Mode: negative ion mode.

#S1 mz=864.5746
91.975 100
269.249 76 C17H33O2-
327.234 67
616.011 23
681.655 24
Assignment: Tentative composition C48H83NO10P-. Retention time: 8.9 min. Energy setting: 27.5.

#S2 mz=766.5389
78.959 2
91.972 3
91.978 2
168.044 5 C4H11NO4P-
205.197 2
224.070 4 C7H15NO5P-
255.233 61 C16H31O2-
259.243 10 C19H31-
303.233 100 C20H31O2-
480.310 5 C23H47NO7P-
Assignment: [M-H]- of C43H78NO8P; a weak lead is CCC=CCC=CCC=CCC=CCCCCCCC(=O)OCC(COP(=O)(O)OCCN(C)C)OC(=O)CCCCCCCCCCCCCCC or something close to it. Class: Glycerophospholipids. Retention time: 9.0 min. Energy setting: 27.5.
Chance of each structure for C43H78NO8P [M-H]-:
- CCCCCC=CCC=CCC=CCC=CCCCC(=O)OC(COC(=O)CCCCCCCCCCCCCCC)COP(=O)(O)OCCN(C)C: 17%
- CCC=CCC=CCC=CCC=CCCCCCCC(=O)OCC(COP(=O)(O)OCCN(C)C)OC(=O)CCCCCCCCCCCCCCC: 6%
- not listed: 77%

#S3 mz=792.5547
91.973 2
168.044 6 C4H11NO4P-
205.197 2
224.070 4 C7H15NO5P-
255.234 5 C16H31O2-
259.243 9 C19H31-
279.233 17 C18H31O2-
281.249 61 C18H33O2-
303.233 100 C20H31O2-
506.323 6 C25H49NO7P-
Assignment: C45H79NO8P-; most likely C45H80NO8P as [M-H]-. No structure assigned. Class: Glycerophospholipids. Retention time: 9.0 min. Energy setting: 27.5.
Chance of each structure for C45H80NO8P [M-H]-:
- PE-NMe2(18:1(9Z)/20:4(5Z,8Z,11Z,14Z)), CCCCCC=CCC=CCC=CCC=CCCCC(=O)OC(COC(=O)CCCCCCCC=CCCCCCCCC)COP(=O)(O)OCCN(C)C: 24%
- PE-NMe2(20:4(5Z,8Z,11Z,14Z)/18:1(9Z)), CCCCCC=CCC=CCC=CCC=CCCCC(=O)OCC(COP(=O)(O)OCCN(C)C)OC(=O)CCCCCCCC=CCCCCCCCC: 14%
- not listed: 62%

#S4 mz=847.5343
89.025 100 C3H5O3-
90.029 11
91.975 17
92.936 4
241.013 5
269.248 5 C17H33O2-
279.234 20 C18H31O2-
280.235 9
333.034 4
364.923 4
535.315 5
847.531 6 C44H80O13P- (precursor)
Assignment: Tentative composition C44H80O13P-. The spectrum may be mixed. Retention time: 9.0 min. Energy setting: 27.5.

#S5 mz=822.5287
91.976 7
198.018 4 C4H9NO6P-
231.213 6 C17H27-
255.206 3
255.233 78 C16H31O2-
255.261 2
281.248 3
285.259 29 C21H33-
303.232 8 C20H31O2-
329.249 100 C22H33O2-
329.289 3
510.286 6 C23H45NO9P-
822.533 4 C45H77NO10P- (precursor)
Assignment: C45H77NO10P-; most likely C45H78NO10P as [M-H]-. No structure assigned. Class: Glycerophospholipids. Retention time: 9.2 min. Energy setting: 27.5.

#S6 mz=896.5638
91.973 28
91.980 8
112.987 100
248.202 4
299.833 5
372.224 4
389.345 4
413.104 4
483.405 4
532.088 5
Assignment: Tentative composition C48H83NO12P-. Another ion of the same compound would help confirm this. Retention time: 9.2 min. Energy setting: 27.5.

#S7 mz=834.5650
61.073 19
91.976 100
283.244 59 C21H31-
303.375 31
327.233 100
695.095 27
Assignment: Tentatively the lipid PC O-38:7 (C46H80NO7P, [M+HCOO]-). Retention time: 9.3 min. Energy setting: 27.5.

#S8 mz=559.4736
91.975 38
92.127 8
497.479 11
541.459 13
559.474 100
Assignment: The ion is C36H63O4-. A better scan would help confirm this. Retention time: 9.3 min. Energy setting: 27.5.

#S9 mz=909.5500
91.976 100
184.933 13
188.062 11
241.014 19
283.266 25 C18H35O2-
289.243 11
909.551 33 C49H82O13P- (precursor)
Assignment: Tentatively the lipid PI 40:6 (C49H83O13P, [M-H]-). Retention time: 9.3 min. Energy setting: 27.5.

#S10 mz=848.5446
89.025 21 C3H5O3-
91.978 53
156.915 17
281.249 62 C18H33O2-
303.234 20 C20H31O2-
329.249 100 C22H33O2-
Assignment: Tentatively the lipid PC 38:7 (C46H78NO8P, [M+HCOO]-). Retention time: 9.3 min. Energy setting: 27.5.

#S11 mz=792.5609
68.901 8
87.087 9
91.976 37
168.044 16 C4H11NO4P-
255.233 39 C16H31O2-
258.874 9
259.241 13
279.233 100 C18H31O2-
281.248 38 C18H33O2-
303.233 85 C20H31O2-
311.064 10
329.249 13 C22H33O2-
467.705 10
745.976 10
Assignment: [M-H]- of C45H80NO8P; a weak lead is PE-NMe2(20:4(8Z,11Z,14Z,17Z)/18:1(11Z)), CCC=CCC=CCC=CCC=CCCCCCCC(=O)OCC(COP(=O)(O)OCCN(C)C)OC(=O)CCCCCCCCCC=CCCCCCC or something close to it. Class: Glycerophospholipids. Retention time: 9.4 min. Energy setting: 27.5.
Chance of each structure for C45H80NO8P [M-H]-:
- PE-NMe2(20:4(8Z,11Z,14Z,17Z)/18:1(11Z)), CCC=CCC=CCC=CCC=CCCCCCCC(=O)OCC(COP(=O)(O)OCCN(C)C)OC(=O)CCCCCCCCCC=CCCCCCC: 10%
- PE-NMe2(18:1(11Z)/20:4(8Z,11Z,14Z,17Z)), CCC=CCC=CCC=CCC=CCCCCCCC(=O)OC(COC(=O)CCCCCCCCCC=CCCCCCC)COP(=O)(O)OCCN(C)C: 8%
- not listed: 82%

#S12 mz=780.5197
91.976 5
259.243 10 C19H31-
269.249 3
303.233 100 C20H31O2-
375.229 2
462.262 2
476.279 2
494.289 8 C23H45NO8P-
780.517 5 C43H75NO9P- (precursor)
Assignment: Tentative composition C43H75NO9P-. Retention time: 9.4 min. Energy setting: 27.5.
Chance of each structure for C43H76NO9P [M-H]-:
- CCCCCC=CCC=CCC=CCC=CCCCC(=O)OC(COC(C)=O)COP(=O)(O)OCCNC(=O)CCCCCCCCCCCCCCC: 21%
- CCCCCC=CCC=CCC=CCC=CCCCC(=O)OCC(COP(=O)(O)OCCNC(=O)CCCCCCCCCCCCCCC)OC(C)=O: 8%
- not listed: 71%

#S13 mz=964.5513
76.935 5
91.973 26
112.987 100 C2F3O2-
296.317 7
321.990 6
381.053 8
626.318 7
757.397 9
Assignment: Tentative composition C49H82F3NO12P-. Another ion of the same compound would help confirm this. Retention time: 9.4 min. Energy setting: 27.5.

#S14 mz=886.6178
91.972 14
91.978 26
92.991 10
102.958 14 C2O3P-
303.233 100 C20H31O2-
352.985 10
478.422 9
625.430 11
Assignment: Tentatively the lipid PS O-40:3 (C46H86NO9P, [M+CH3COO]-). Retention time: 9.4 min. Energy setting: 27.5.

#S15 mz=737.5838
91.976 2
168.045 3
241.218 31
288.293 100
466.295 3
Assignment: Ranked ion formulas (unconfirmed): C39H82N2O8P- (100% of fragment height). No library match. Retention time: 9.5 min. Energy setting: 27.5.

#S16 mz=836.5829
67.045 9
91.976 100
94.945 9
200.849 13
264.870 10
283.243 25 C21H31-
303.233 18 C20H31O2-
327.232 57
422.099 12
466.328 23 C23H49NO6P-
Assignment: Probably PC O-38:6, C46H82NO7P, as [M+HCOO]-. A better scan would help confirm this. Retention time: 9.7 min. Energy setting: 27.5.

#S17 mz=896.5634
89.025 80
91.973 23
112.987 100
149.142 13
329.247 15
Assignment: Tentative composition C48H83NO12P-. Another ion of the same compound would help confirm this. Retention time: 9.7 min. Energy setting: 27.5.

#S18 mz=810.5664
168.044 2
259.243 7 C19H31-
303.233 100 C20H31O2-
446.304 5 C23H45NO5P-
464.315 13 C23H47NO6P-
750.545 6 C43H77NO7P- loss of C2H4O2
Assignment: Tentatively the lipid PC O-36:5 (C44H80NO7P, [M+HCOO]-). Retention time: 9.7 min. Energy setting: 27.5.

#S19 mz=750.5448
91.976 28
183.009 4
259.243 10 C19H31-
303.233 100 C20H31O2-
401.951 3
446.304 7 C23H45NO5P-
464.315 19 C23H47NO6P-
Assignment: C43H77NO7P-; most likely C43H78NO7P as [M-H]-. No structure assigned. Class: Glycerophospholipids. Retention time: 9.7 min. Energy setting: 27.5.

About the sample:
Organism: Mus musculus
Instrument: Thermo Q Exactive Orbitrap
Study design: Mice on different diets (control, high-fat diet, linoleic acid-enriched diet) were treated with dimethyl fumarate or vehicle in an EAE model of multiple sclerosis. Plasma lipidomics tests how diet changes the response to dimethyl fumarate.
Material: blood plasma
Medium: high-fat diet
Treatment: vehicle
Sample: diet: HFD; sample source: Plasma
Dataset: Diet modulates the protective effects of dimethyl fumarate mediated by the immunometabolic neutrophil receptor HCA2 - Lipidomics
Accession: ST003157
